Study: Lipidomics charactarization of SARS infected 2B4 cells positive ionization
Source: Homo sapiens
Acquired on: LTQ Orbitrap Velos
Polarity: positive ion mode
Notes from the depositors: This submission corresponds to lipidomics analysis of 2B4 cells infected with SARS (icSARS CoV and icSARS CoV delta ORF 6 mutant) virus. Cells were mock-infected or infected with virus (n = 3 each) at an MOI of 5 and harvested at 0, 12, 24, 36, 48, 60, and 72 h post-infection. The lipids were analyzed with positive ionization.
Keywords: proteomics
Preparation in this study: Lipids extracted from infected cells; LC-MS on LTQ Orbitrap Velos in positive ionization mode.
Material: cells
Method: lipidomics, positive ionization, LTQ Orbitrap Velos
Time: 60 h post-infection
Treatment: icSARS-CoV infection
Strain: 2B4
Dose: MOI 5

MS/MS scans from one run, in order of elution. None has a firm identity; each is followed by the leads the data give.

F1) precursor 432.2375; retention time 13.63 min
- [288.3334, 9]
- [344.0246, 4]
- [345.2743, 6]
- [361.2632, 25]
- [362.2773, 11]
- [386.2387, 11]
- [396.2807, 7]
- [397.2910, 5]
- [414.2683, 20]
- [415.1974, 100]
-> Ion formula probably C24H34NO6+. A better scan would help confirm this.

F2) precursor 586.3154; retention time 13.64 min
- [133.0645, 13] "C9H9O+"
- [135.0802, 100] "C9H11O+"
- [173.0958, 11] "C12H13O+"
- [191.1062, 5] "C12H15O2+"
- [285.1479, 43] "C18H21O3+"
- [325.1794, 43] "C21H25O3+"
- [419.2206, 6] "C27H31O4+ (loss of C9H13NO2)"
- [569.2886, 39] "C36H41O6+ (loss of NH3)"
-> [M+NH4]+ of C36H40O6; a weak lead is CC(C)(c1ccc(O)cc1)c1ccc(OCC(O)COc2ccc(C(C)(C)c3ccc(OCC4CO4)cc3)cc2)cc1 or something close to it. Class: Benzene and substituted derivatives. Confidence 0.50.
Ranked candidates for C36H40O6 [M+NH4]+: CC(C)(c1ccc(O)cc1)c1ccc(OCC(O)COc2ccc(C(C)(C)c3ccc(OCC4CO4)cc3)cc2)cc1 (22%); CC1(C)c2ccc(cc2)OCC(O)COc2ccc(cc2)C(C)(C)c2ccc(cc2)OCC(O)COc2ccc1cc2 (22%); something else (56%)

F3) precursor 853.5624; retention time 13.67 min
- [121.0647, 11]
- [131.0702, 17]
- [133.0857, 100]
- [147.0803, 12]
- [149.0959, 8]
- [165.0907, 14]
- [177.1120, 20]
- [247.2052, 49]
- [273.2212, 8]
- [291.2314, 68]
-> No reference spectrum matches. No confident formula. Small ions: 149.0959 C10H13O+, 133.0857 C6H13O3+, 131.0702 C6H11O3+, 121.0647 C8H9O+. Commonly read as 133.0857 (polyethylene glycol unit), though other structures fit.

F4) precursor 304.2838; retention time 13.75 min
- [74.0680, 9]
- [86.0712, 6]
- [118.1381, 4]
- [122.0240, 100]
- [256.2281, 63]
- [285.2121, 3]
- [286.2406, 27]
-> Ion formula probably C17H38NO3+. A better scan would help confirm this.

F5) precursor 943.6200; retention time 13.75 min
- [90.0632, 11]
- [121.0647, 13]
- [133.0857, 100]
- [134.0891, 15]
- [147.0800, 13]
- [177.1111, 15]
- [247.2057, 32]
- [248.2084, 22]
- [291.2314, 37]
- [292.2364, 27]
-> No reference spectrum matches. No confident formula. Small ions: 133.0857 C6H13O3+, 121.0647 C8H9O+. Commonly read as 133.0857 (polyethylene glycol unit), though other structures fit.

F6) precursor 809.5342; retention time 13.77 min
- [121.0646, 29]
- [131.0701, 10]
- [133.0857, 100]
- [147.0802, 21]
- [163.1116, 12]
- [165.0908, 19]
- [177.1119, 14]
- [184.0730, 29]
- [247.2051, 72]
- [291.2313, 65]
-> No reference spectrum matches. No confident formula. Small ions: 163.1116 C11H15O+, 133.0857 C6H13O3+, 131.0701 C6H11O3+, 121.0646 C8H9O+. Commonly read as 133.0857 (polyethylene glycol unit), though other structures fit.

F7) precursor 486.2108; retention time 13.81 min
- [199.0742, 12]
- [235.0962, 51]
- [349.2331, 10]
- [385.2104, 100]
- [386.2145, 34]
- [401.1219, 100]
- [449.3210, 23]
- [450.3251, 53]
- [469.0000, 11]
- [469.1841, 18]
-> Ion formula probably C26H32NO8+. A better scan would help confirm this.

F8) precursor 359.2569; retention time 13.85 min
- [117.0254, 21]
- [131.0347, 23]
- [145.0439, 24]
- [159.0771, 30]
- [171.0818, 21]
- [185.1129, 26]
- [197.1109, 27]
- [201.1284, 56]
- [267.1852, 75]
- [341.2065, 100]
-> The ion is C23H35O3+. A better scan would help confirm this. Much of the strong signal is not assigned to this ion.

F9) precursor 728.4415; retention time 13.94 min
- [93.0699, 7] "C7H9+"
- [121.0647, 100] "C8H9O+"
- [131.0701, 4] "C6H11O3+"
- [133.0857, 45] "C6H13O3+"
- [147.0801, 12] "C10H11O+"
- [165.0908, 46] "C10H13O2+"
- [177.1120, 7] "C8H17O4+"
- [191.1062, 3]
- [209.1170, 9] "C12H17O3+"
-> Tentatively OCCOCCOCCOCCOCCOCCOCCOCCOCCOCCOCCOCCOCCOCCOc1ccccc1 (C34H62O15, [M+NH4]+). Confidence 0.53.
Ranked candidates for C34H62O15 [M+NH4]+: OCCOCCOCCOCCOCCOCCOCCOCCOCCOCCOCCOCCOCCOCCOc1ccccc1 (53%); something else (47%)

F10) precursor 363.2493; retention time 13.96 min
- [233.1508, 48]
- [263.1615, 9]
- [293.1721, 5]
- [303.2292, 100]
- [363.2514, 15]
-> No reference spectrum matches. Candidate ion formulas, none certain: C20H36NaO4+, score 0.22; C20H34F3O2+, score 0.18. Mass differences fit C2H4O2 to 303.2292.

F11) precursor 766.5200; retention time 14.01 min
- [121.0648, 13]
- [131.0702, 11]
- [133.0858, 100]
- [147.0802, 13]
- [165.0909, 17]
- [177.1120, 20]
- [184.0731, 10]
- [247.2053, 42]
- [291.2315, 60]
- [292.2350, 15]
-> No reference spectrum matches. No confident formula. Small ions: 133.0858 C6H13O3+, 131.0702 C6H11O3+, 121.0648 C8H9O+. Commonly read as 133.0858 (polyethylene glycol unit), though other structures fit.

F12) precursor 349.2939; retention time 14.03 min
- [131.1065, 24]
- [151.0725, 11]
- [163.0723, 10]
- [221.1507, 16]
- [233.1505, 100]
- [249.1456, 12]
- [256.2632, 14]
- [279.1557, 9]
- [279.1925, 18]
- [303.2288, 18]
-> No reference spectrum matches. No confident formula. Small ions: 131.1065 C7H15O2+.

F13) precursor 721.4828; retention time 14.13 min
- [121.0647, 15] "C8H9O+"
- [131.0700, 12] "C6H11O3+"
- [133.0855, 100] "C6H13O3+"
- [147.0793, 10] "C10H11O+"
- [165.0908, 23] "C10H13O2+"
- [177.1114, 20] "C8H17O4+"
- [184.0730, 11] "C9H12O4+•"
- [209.1155, 9]
- [247.2050, 40] "C17H27O+"
- [291.2312, 85] "C19H31O2+"
-> C36H69N2O12+; most likely C36H65NO12 as [M+NH4]+. No structure assigned. Confidence 0.75.

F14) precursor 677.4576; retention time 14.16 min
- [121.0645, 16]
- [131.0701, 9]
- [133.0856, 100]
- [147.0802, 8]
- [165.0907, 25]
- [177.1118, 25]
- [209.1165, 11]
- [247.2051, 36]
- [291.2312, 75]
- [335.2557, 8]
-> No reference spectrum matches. Candidate ion formulas, none certain: C37H66NaO9+, score 0.22. Small ions: 133.0856 C6H13O3+, 131.0701 C6H11O3+, 121.0645 C8H9O+. Commonly read as 133.0856 (polyethylene glycol unit), though other structures fit.

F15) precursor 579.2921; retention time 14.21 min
- [121.0647, 70] "C8H9O+"
- [133.0855, 31]
- [179.1067, 24] "C11H15O2+"
- [233.1504, 22] "C13H22NaO2+"
- [261.1450, 29] "C14H22NaO3+"
- [301.1400, 69] "C16H22NaO4+"
- [324.2168, 100]
- [325.2202, 35]
- [494.2478, 21]
- [520.9133, 29]
-> Ion formula probably C32H44NaO8+. Confidence 0.54.

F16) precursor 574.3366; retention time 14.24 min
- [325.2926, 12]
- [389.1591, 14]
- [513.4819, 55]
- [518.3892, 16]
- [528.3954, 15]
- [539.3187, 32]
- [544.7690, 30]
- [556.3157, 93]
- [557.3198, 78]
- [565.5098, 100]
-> Ion formula probably C32H48NO8+. This ion alone may not settle the call. Much of the strong signal is not assigned to this ion.

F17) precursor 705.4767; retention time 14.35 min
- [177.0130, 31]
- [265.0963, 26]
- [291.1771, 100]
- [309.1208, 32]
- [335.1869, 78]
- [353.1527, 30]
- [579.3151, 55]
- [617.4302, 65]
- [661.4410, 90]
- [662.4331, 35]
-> Ion formula probably C37H69O12+. A better scan would help confirm this.

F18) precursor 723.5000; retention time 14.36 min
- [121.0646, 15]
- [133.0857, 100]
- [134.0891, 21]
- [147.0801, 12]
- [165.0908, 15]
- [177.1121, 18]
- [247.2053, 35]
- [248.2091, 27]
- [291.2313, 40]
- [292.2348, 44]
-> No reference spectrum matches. No confident formula. Small ions: 133.0857 C6H13O3+, 121.0646 C8H9O+. Commonly read as 133.0857 (polyethylene glycol unit), though other structures fit.

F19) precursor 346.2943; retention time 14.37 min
- [87.0308, 100]
- [260.2125, 42] "C18H28O+•"
- [290.1247, 5]
- [313.1905, 16]
- [314.1917, 51]
- [328.1552, 14]
- [329.1349, 4]
-> Ion formula probably C19H40NO4+. A better scan would help confirm this. Confidence 0.69.

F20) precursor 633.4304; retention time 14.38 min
- [121.0647, 17] "C8H9O+"
- [133.0856, 100] "C6H13O3+"
- [165.0907, 35] "C10H13O2+"
- [177.1118, 30] "C8H17O4+"
- [209.1169, 15] "C12H17O3+"
- [247.2053, 30] "C17H27O+"
- [291.2312, 78] "C19H31O2+"
- [335.2569, 12] "C21H35O3+"
- [447.2573, 14] "C22H39O9+ (loss of C10H22N2O)"
- [573.3975, 10] "C31H57O9+ (loss of CH4N2O)"
-> Ion formula probably C32H61N2O10+. Confidence 0.57.
Ranked candidates for C32H57NO10 [M+NH4]+: CCCCCCCCCc1ccc(OCCOCCOCCOCCOCCOCCOCCOCCOC(N)=O)cc1 (in silico) (18%); something else (82%)

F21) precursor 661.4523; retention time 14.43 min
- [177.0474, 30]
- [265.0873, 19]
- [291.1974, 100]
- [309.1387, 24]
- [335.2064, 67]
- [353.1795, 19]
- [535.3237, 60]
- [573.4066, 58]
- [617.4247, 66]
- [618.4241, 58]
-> Ion formula probably C35H65O11+. A better scan would help confirm this.

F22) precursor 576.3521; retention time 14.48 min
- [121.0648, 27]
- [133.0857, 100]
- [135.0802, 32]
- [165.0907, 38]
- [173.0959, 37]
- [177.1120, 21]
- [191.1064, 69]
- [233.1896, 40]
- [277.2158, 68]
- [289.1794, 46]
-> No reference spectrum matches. Candidate ion formulas, none certain: C32H50NO8+, score 0.83. The first would be C32H46O8 as [M+NH4]+. If C32H50NO8+: fragment formulas: 289.1794 C18H25O3+, 277.2158 C18H29O2+, 233.1896 C16H25O+, 191.1064 C12H15O2+, 173.0959 C12H13O+, 165.0907 C10H13O2+, 135.0802 C9H11O+, 121.0648 C8H9O+.

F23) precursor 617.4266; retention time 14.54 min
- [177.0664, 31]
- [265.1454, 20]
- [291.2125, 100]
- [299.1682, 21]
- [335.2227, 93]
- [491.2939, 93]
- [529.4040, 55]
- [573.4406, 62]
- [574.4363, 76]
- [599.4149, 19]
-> The ion is C33H61O10+. A better scan would help confirm this.

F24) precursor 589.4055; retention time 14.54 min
- [121.0645, 20] "C8H9O+"
- [133.0856, 100] "C6H13O3+"
- [165.0907, 45] "C10H13O2+"
- [177.1117, 25] "C8H17O4+"
- [209.1168, 23] "C12H17O3+"
- [247.2050, 26] "C17H27O+"
- [291.2310, 62] "C19H31O2+"
- [335.2574, 14] "C21H35O3+"
- [403.2314, 34] "C20H35O8+ (loss of C10H22N2O)"
- [529.3732, 19] "C29H53O8+ (loss of CH4N2O)"
-> C30H57N2O9+; most likely C30H53NO9 as [M+NH4]+. No structure assigned. Confidence 0.80.
Ranked candidates for C30H53NO9 [M+NH4]+: CCCCCCCCCc1ccc(OCCOCCOCCOCCOCCOCCOCCOC(N)=O)cc1 (in silico) (11%); something else (89%)

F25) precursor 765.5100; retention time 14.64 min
- [121.0648, 16] "C8H9O+"
- [131.0701, 13] "C6H11O3+"
- [133.0857, 100] "C6H13O3+"
- [147.0803, 14] "C10H11O+"
- [165.0909, 16] "C10H13O2+"
- [175.0953, 10]
- [177.1113, 16] "C8H17O4+"
- [247.2051, 39] "C17H27O+"
- [273.2213, 8] "C19H29O+"
- [291.2313, 67] "C19H31O2+"
-> Ion formula probably C38H73N2O13+. Confidence 0.56.

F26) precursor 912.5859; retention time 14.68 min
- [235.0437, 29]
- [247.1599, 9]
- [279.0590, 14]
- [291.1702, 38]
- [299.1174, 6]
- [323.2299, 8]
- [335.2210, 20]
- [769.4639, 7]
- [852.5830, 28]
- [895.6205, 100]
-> Ion formula probably C45H86NO17+. A better scan would help confirm this.

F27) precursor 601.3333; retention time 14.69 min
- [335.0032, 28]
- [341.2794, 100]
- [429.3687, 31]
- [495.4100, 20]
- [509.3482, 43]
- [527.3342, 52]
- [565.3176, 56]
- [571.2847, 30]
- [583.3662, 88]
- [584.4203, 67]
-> Ion formula probably C32H50NaO9+.

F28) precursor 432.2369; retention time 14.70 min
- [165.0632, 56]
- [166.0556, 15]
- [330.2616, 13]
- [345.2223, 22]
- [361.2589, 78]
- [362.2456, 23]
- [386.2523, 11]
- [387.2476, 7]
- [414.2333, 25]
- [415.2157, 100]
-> Ion formula probably C24H34NO6+. A better scan would help confirm this.

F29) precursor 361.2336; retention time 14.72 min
- [261.1459, 94] "C14H22NaO3+ (loss of C6H12O)"
- [315.2291, 3]
- [331.2240, 5] "C19H32NaO3+ (loss of CH2O)"
- [333.2399, 4]
- [343.2240, 12] "C20H32NaO3+ (loss of H2O)"
- [361.2345, 100] "C20H34NaO4+ (precursor)"
-> C20H34NaO4+; most likely C20H34O4 as [M+Na]+. No structure assigned. This ion alone may not settle the call. Confidence 0.71.

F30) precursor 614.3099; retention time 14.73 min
- [133.0646, 52] "C9H9O+"
- [135.0802, 97] "C9H11O+"
- [173.0959, 50] "C12H13O+"
- [219.1013, 20] "C13H15O3+"
- [267.1375, 7] "C18H19O2+"
- [285.1480, 100] "C18H21O3+"
- [313.1429, 7] "C19H21O4+"
- [325.1795, 16] "C21H25O3+"
- [419.2206, 12] "C27H31O4+ (loss of C10H13NO3)"
- [597.2842, 29] "C37H41O7+ (loss of NH3)"
-> [M+NH4]+ of C37H40O7; a weak lead is CC(C)(c1ccc(OCC(O)COc2ccc(Cc3ccc(OCC4CO4)cc3)cc2)cc1)c1ccc(OCC2CO2)cc1 or something close to it. Confidence 0.51.

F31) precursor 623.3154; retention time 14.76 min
- [176.9922, 13] "C3H7NaO5P+"
- [203.0524, 16] "C6H12NaO6+"
- [265.0081, 46] "C6H11NaO8P+"
- [283.0186, 100] "C6H13NaO9P+"
- [341.3044, 81] "C21H41O3+"
- [357.0553, 9] "C9H19NaO11P+"
- [443.2527, 89] "C21H41NaO6P+ (loss of C6H12O6)"
- [461.2632, 27] "C21H43NaO7P+ (loss of C6H10O5)"
- [605.3055, 10] "C27H51NaO11P+ (loss of H2O)"
- [623.3157, 72] "C27H53NaO12P+ (precursor)"
-> Likely the lipid LPI 18:0 (C27H53O12P, [M+Na]+). Confidence 0.74.

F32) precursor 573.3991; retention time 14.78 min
- [121.0646, 47] "C8H9O+"
- [133.0856, 100]
- [147.0801, 21] "C10H11O+"
- [149.0958, 12] "C10H13O+"
- [163.1115, 6] "C11H15O+"
- [165.0907, 35] "C10H13O2+"
- [177.1118, 14]
- [209.1167, 9] "C12H17O3+"
- [247.2051, 68] "C17H27O+"
- [291.2312, 71] "C19H31O2+"
-> Tentatively CCCCCCCCCc1ccc(OCCOCCOCCOCCOCCOCCOCCOCCO)cc1 (C31H56O9, [M+H]+). Class: Phenol ethers. Confidence 0.54.
Ranked candidates for C31H56O9 [M+H]+: CCCCCCCCCc1ccc(OCCOCCOCCOCCOCCOCCOCCOCCO)cc1 (54%); CCCCCCC(C)(C)c1ccc(OCCOCCOCCOCCOCCOCCOCCOCCO)cc1 (3%); CCC(C)CCC(CC)c1ccc(OCCOCCOCCOCCOCCOCCOCCOCCO)cc1 (3%); something else (40%)

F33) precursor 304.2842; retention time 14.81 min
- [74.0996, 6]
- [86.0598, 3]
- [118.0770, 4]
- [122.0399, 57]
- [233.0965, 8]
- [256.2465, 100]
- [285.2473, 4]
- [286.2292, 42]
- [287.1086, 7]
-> Ion formula probably C17H38NO3+. A better scan would help confirm this. Much of the strong signal is not assigned to this ion.

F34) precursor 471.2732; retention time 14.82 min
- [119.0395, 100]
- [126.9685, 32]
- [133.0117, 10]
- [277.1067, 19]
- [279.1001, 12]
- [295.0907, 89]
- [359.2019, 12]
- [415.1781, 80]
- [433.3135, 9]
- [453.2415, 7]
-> Ion formula probably C28H39O6+. A better scan would help confirm this. Much of the strong signal is not assigned to this ion.
